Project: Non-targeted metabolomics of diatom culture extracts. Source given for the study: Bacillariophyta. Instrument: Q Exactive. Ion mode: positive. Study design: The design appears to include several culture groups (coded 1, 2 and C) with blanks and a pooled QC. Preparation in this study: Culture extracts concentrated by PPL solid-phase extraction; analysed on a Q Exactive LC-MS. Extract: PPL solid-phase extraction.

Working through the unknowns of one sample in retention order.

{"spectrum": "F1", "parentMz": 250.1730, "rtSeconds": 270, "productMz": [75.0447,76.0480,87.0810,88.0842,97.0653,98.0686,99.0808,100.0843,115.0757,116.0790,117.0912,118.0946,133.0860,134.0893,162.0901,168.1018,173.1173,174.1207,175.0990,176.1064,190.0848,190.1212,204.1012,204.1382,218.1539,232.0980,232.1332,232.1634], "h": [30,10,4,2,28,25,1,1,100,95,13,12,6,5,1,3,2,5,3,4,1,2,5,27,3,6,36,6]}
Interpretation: Ion formula C12H25O5+; adduct and structure open. The selected precursor is its M+1 isotope peak.

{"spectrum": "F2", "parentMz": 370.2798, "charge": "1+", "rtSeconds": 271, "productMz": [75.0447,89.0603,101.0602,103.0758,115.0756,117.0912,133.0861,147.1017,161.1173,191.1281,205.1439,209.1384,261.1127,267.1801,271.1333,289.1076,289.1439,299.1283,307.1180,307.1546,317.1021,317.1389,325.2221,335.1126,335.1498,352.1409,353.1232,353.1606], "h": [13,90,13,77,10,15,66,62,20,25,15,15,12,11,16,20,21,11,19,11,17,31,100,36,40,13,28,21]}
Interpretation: Best ion formula, uncertain: C17H40NO7+. The call may need more than this one scan. Confidence 0.69.
Assigned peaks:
- 325.2221 C15H33O7+ loss of C2H7N
- 267.1801 C12H27O6+ loss of C5H13NO
- 209.1384 C9H21O5+ loss of C8H19NO2
- 191.1281 C9H19O4+ loss of C8H21NO3
- 161.1173 C8H17O3+
- 147.1017 C7H15O3+
- 133.0861 C6H13O3+
- 117.0912 C6H13O2+
- 115.0756 C6H11O2+
- 103.0758 C5H11O2+
- 101.0602 C5H9O2+
- 89.0603 C4H9O2+
- 75.0447 C3H7O2+

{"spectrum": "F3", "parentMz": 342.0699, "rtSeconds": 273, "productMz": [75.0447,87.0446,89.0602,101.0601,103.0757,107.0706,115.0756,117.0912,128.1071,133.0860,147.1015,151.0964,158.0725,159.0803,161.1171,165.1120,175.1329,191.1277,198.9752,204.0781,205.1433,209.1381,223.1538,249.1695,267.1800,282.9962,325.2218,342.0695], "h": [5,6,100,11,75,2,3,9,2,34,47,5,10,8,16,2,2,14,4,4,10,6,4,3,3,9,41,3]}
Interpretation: Low-mass fragments fit 133.0860 C6H13O3+, 117.0912 C6H13O2+, 103.0757 C5H11O2+, 101.0601 C5H9O2+, 89.0602 C4H9O2+, 87.0446 C4H7O2+. Commonly read as 133.0860 (polyethylene glycol unit), 89.0602 (polyethylene glycol unit), though other structures fit.

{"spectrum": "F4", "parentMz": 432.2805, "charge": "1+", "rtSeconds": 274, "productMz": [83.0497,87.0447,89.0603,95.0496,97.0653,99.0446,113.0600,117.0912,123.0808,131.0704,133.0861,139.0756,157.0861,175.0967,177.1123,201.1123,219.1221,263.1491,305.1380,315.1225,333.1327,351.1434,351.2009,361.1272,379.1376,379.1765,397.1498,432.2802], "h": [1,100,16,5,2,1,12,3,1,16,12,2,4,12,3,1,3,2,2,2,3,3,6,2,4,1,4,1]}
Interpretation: Likely Nonaethylene glycol, OCCOCCOCCOCCOCCOCCOCCOCCOCCO (C18H38O10, [M+NH4]+). Likely class: Organooxygen compounds. Confidence 0.78.
Assigned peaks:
- 432.2802 C18H42NO10+ (precursor)
- 175.0967 C8H15O4+
- 133.0861 C6H13O3+
- 131.0704 C6H11O3+
- 113.0600 C6H9O2+
- 95.0496 C6H7O+
- 89.0603 C4H9O2+
- 87.0447 C4H7O2+
Chance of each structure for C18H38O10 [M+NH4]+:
- Nonaethylene glycol, OCCOCCOCCOCCOCCOCCOCCOCCOCCO (0.78)
- other (0.22)

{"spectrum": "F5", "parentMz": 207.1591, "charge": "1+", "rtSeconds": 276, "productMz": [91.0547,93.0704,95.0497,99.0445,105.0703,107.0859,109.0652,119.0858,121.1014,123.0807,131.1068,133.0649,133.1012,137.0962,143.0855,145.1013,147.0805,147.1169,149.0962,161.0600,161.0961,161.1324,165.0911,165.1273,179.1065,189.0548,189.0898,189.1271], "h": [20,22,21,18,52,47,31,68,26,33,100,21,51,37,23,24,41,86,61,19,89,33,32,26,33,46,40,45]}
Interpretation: Ion C10H23O4+, likely [M+H]+ of C10H22O4; structure open.

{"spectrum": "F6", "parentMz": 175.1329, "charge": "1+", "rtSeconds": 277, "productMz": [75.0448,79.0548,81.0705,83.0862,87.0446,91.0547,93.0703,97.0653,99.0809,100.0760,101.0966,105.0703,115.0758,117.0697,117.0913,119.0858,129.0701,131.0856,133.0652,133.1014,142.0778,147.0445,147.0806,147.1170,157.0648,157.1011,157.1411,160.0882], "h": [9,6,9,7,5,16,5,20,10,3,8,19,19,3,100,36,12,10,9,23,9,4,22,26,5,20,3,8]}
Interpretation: Ion C9H19O3+, likely [M+H]+ of C9H18O3; structure open. Confidence 0.85.
Assigned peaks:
- 117.0913 C6H13O2+ loss of C3H6O
- 115.0758 C6H11O2+ loss of C3H8O
- 105.0703 C8H9+ loss of CH10O3
- 101.0966 C6H13O+ loss of C3H6O2
- 99.0809 C6H11O+ loss of C3H8O2
- 97.0653 C6H9O+ loss of C3H10O2
- 93.0703 C7H9+ loss of C2H10O3
- 91.0547 C7H7+ loss of C2H12O3
- 87.0446 C4H7O2+ loss of C5H12O
- 83.0862 C6H11+ loss of C3H8O3
- 81.0705 C6H9+ loss of C3H10O3
- 79.0548 C6H7+ loss of C3H12O3
- 75.0448 C3H7O2+ loss of C6H12O

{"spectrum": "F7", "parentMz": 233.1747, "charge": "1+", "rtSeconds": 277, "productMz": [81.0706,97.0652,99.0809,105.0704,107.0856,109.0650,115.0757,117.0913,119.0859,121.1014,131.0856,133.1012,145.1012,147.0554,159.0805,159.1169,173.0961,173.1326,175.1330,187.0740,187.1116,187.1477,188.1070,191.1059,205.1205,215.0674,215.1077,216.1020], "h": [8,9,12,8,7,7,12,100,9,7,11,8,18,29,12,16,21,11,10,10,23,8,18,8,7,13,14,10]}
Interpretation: Ion formula C12H25O4+; adduct and structure open. This ion alone may not settle the call.

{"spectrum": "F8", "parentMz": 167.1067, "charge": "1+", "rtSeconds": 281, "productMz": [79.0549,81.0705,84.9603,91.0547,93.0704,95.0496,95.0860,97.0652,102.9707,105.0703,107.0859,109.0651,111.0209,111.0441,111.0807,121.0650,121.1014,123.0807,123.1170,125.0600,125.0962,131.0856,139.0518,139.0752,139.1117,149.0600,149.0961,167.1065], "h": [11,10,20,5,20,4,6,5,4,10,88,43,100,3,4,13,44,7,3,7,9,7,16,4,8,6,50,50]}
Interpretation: Ion formula C10H15O2+; adduct and structure open. Confidence 1.00.
Assigned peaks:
- 167.1065 C10H15O2+ (precursor)
- 149.0961 C10H13O+ loss of H2O
- 139.1117 C9H15O+ loss of CO
- 139.0752 C8H11O2+ loss of C2H4
- 131.0856 C10H11+ loss of 2 H2O
- 125.0962 C8H13O+ loss of C2H2O
- 125.0600 C7H9O2+ loss of C3H6
- 121.0650 C8H9O+ loss of C2H6O
- 111.0807 C7H11O+ loss of C3H4O
- 109.0651 C7H9O+ loss of C3H6O
- 107.0859 C8H11+ loss of C2H4O2
- 105.0703 C8H9+ loss of C2H6O2
- 97.0652 C6H9O+ loss of C4H6O
- 95.0860 C7H11+ loss of C3H4O2
- 95.0496 C6H7O+ loss of C4H8O
- 93.0704 C7H9+ loss of C3H6O2
- 91.0547 C7H7+ loss of C3H8O2
- 81.0705 C6H9+ loss of C4H6O2
- 79.0549 C6H7+ loss of C4H8O2

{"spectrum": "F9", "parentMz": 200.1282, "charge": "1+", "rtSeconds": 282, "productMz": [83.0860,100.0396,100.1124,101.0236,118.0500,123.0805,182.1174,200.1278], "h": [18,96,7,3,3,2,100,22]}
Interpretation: Likely 4-(cyclohexylamino)-4-oxobutanoic acid, O=C(O)CCC(=O)NC1CCCCC1 (C10H17NO3, [M+H]+). Likely class: Fatty Acyls. Confidence 0.72.
Assigned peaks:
- 200.1278 C10H18NO3+ (precursor)
- 182.1174 C10H16NO2+ loss of H2O
- 100.1124 C6H14N+ loss of C4H4O3
- 100.0396 C4H6NO2+ loss of C6H12O
- 83.0860 C6H11+ loss of C4H7NO3
Chance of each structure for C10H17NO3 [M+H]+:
- 4-(cyclohexylamino)-4-oxobutanoic acid, O=C(O)CCC(=O)NC1CCCCC1 (0.72)
- other (0.28)

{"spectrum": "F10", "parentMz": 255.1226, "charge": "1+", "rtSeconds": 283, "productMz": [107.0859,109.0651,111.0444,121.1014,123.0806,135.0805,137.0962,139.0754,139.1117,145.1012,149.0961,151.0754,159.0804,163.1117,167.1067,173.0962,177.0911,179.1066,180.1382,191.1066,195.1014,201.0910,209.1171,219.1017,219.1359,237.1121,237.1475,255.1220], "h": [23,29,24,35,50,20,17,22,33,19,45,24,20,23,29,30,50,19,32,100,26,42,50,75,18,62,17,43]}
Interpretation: Ion C13H19O5+, likely [M+H]+ of C13H18O5; structure open. Confidence 0.82.
Assigned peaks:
- 255.1220 C13H19O5+ (precursor)
- 237.1121 C13H17O4+ loss of H2O
- 219.1017 C13H15O3+ loss of 2 H2O
- 209.1171 C12H17O3+ loss of CH2O2
- 201.0910 C13H13O2+ loss of 3 H2O
- 195.1014 C11H15O3+ loss of C2H4O2
- 191.1066 C12H15O2+ loss of CH2O2 + H2O
- 179.1066 C11H15O2+ loss of C2H4O3
- 177.0911 C11H13O2+ loss of C2H6O3
- 173.0962 C12H13O+ loss of CH6O4
- 167.1067 C10H15O2+ loss of C3H4O3
- 163.1117 C11H15O+ loss of C2H4O4
- 159.0804 C11H11O+ loss of C2H8O4
- 151.0754 C9H11O2+ loss of C4H8O3
- 149.0961 C10H13O+ loss of C3H6O4
- 145.1012 C11H13+ loss of C2H6O5
- 139.1117 C9H15O+ loss of C4H4O4
- 139.0754 C8H11O2+ loss of C5H8O3
- 137.0962 C9H13O+ loss of C4H6O4
- 135.0805 C9H11O+ loss of C4H8O4
- 111.0444 C6H7O2+ loss of C7H12O3
- 109.0651 C7H9O+ loss of C6H10O4
- 107.0859 C8H11+ loss of C5H8O5
Chance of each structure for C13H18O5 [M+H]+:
- CC12CCC3CCCC4CC(=O)OC(O1)C34OO2 (0.18)
- CC(=O)C(CC(=O)O)C1=C(O)CC(C)(C)CC1=O (0.03)
- other (0.79)

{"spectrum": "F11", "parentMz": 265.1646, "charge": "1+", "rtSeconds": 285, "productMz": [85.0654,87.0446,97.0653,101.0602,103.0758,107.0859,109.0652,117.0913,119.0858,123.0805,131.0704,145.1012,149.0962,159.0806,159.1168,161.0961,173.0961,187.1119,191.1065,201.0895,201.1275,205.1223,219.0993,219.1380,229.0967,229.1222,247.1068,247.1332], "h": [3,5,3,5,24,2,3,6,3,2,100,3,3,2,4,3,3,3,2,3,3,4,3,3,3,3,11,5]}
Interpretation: Ion C12H25O6+, likely [M+H]+ of C12H24O6; structure open. Confidence 0.74.
Assigned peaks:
- 131.0704 C6H11O3+ loss of C6H14O3
- 117.0913 C6H13O2+ loss of C6H12O4
- 103.0758 C5H11O2+ loss of C7H14O4
- 101.0602 C5H9O2+ loss of C7H16O4
- 87.0446 C4H7O2+ loss of C8H18O4
Chance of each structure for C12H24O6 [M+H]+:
- 18-Crown-6, C1COCCOCCOCCOCCOCCO1 (0.19)
- CC(O)COC(C)COC(C)COC(C)C(=O)O (in silico) (0.04)
- 2-[2-(2-hydroxypropoxy)propoxy]propyl 2-hydroxypropanoate, CC(O)COC(C)COC(C)COC(=O)C(C)O (0.03)
- other (0.74)

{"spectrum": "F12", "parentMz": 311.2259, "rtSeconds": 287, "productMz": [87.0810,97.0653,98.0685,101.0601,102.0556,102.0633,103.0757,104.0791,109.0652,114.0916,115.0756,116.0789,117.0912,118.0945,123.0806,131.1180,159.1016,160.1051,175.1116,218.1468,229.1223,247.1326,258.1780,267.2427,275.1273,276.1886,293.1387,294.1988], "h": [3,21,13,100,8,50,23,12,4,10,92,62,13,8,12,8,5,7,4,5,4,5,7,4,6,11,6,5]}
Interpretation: Best ion formula, uncertain: C14H32NO6+. The selected precursor is its M+1 isotope peak. Confidence 0.61.

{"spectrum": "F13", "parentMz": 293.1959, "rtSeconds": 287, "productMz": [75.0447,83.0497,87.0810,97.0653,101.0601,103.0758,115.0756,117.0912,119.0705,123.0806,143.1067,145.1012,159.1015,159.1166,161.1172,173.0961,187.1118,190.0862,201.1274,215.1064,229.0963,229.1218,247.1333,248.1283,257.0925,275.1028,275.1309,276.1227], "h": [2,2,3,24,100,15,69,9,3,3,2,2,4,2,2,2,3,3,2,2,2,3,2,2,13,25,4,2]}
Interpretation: Ion C14H29O6+, likely [M+H]+ of C14H28O6; structure open. Confidence 0.85.
Assigned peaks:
- 117.0912 C6H13O2+ loss of C8H16O4
- 115.0756 C6H11O2+ loss of C8H18O4
- 103.0758 C5H11O2+ loss of C9H18O4
- 101.0601 C5H9O2+ loss of C9H20O4
- 97.0653 C6H9O+ loss of C8H20O5

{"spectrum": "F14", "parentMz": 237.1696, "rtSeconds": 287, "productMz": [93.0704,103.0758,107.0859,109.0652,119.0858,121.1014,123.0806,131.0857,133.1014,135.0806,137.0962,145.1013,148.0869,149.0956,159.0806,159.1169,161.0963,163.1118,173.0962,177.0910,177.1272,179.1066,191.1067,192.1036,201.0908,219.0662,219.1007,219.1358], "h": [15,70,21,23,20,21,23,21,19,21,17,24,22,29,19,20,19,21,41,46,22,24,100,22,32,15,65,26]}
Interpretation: Best ion formula, uncertain: C11H25O5+. The call may need more than this one scan.

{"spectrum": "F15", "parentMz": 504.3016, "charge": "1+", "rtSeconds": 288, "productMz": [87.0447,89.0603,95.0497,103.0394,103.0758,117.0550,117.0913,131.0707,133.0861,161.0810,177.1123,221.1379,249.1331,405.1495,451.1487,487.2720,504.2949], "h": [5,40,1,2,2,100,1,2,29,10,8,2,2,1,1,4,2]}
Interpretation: Likely COC(=O)COCCOCCOCCOCCOCCOCCOCCOCCOCCO (C21H42O12, [M+NH4]+). Likely class: Carboxylic acids and derivatives. Confidence 0.78.
Assigned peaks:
- 177.1123 C8H17O4+
- 161.0810 C7H13O4+
- 133.0861 C6H13O3+
- 117.0550 C5H9O3+
- 89.0603 C4H9O2+
- 87.0447 C4H7O2+
Chance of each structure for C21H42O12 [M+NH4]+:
- COC(=O)COCCOCCOCCOCCOCCOCCOCCOCCOCCO (0.78)
- other (0.22)

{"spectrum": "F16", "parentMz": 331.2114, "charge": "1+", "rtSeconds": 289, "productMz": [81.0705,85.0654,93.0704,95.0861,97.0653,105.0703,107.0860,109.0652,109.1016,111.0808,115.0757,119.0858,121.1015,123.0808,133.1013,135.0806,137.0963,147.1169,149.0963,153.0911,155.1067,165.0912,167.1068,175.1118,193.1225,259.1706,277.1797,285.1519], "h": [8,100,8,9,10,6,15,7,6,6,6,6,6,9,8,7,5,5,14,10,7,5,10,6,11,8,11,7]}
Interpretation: Best ion formula, uncertain: C17H31O6+. Confidence 0.65.
Assigned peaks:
- 259.1706 C17H23O2+ loss of H8O4
- 175.1118 C12H15O+ loss of C5H16O5
- 167.1068 C10H15O2+ loss of C7H16O4
- 165.0912 C10H13O2+ loss of C7H18O4
- 155.1067 C9H15O2+ loss of C8H16O4
- 153.0911 C9H13O2+ loss of C8H18O4
- 149.0963 C10H13O+ loss of C7H18O5
- 147.1169 C11H15+ loss of C6H16O6
- 137.0963 C9H13O+ loss of C8H18O5
- 135.0806 C9H11O+ loss of C8H20O5
- 133.1013 C10H13+ loss of C7H18O6
- 119.0858 C9H11+
- 115.0757 C6H11O2+
- 111.0808 C7H11O+
- 109.1016 C8H13+
- 109.0652 C7H9O+
- 107.0860 C8H11+
- 105.0703 C8H9+
- 97.0653 C6H9O+
- 95.0861 C7H11+
- 93.0704 C7H9+
- 85.0654 C5H9O+
- 81.0705 C6H9+

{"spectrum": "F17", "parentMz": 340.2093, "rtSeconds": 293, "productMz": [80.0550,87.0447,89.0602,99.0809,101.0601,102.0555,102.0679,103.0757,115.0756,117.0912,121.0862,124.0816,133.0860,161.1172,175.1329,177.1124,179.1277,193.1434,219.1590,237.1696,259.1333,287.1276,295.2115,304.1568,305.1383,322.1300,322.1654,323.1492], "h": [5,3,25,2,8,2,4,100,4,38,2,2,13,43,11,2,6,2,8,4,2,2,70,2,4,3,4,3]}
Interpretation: Low-mass fragments fit 161.1172 C8H17O3+, 133.0860 C6H13O3+, 117.0912 C6H13O2+, 103.0757 C5H11O2+, 101.0601 C5H9O2+, 89.0602 C4H9O2+. Commonly read as 89.0602 (polyethylene glycol unit), though other structures fit.

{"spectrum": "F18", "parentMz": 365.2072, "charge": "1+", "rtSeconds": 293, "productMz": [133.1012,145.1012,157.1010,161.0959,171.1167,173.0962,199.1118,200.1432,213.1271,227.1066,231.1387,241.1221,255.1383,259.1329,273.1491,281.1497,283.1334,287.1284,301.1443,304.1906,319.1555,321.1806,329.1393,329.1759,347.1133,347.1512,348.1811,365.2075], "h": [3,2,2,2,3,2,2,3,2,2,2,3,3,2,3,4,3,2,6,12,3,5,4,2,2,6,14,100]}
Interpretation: Neutral losses: NH3 to 348.1811. Low-mass fragments fit 173.0962 C12H13O+, 145.1012 C11H13+, 133.1012 C10H13+.

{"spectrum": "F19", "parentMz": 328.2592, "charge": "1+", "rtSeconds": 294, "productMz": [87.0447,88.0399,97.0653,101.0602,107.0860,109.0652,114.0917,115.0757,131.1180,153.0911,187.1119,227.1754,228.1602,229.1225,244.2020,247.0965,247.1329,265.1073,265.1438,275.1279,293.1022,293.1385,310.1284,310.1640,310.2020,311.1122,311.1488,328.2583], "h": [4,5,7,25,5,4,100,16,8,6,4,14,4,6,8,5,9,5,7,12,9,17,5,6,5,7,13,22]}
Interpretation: Ion C17H34N3O3+, likely [M+H]+ of C17H33N3O3; structure open. Likely class: Fatty Acyls. This scan alone may not settle the call. Confidence 0.86.
Assigned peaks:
- 328.2583 C17H34N3O3+ (precursor)
- 244.2020 C12H26N3O2+ loss of C5H8O
- 228.1602 C12H22NO3+ loss of C5H12N2
- 227.1754 C12H23N2O2+ loss of C5H11NO
- 153.0911 C9H13O2+ loss of C8H21N3O
- 131.1180 C6H15N2O+ loss of C11H19NO2
- 115.0757 C6H11O2+
- 114.0917 C6H12NO+
- 109.0652 C7H9O+
- 107.0860 C8H11+
- 101.0602 C5H9O2+
- 97.0653 C6H9O+
- 88.0399 C3H6NO2+
- 87.0447 C4H7O2+
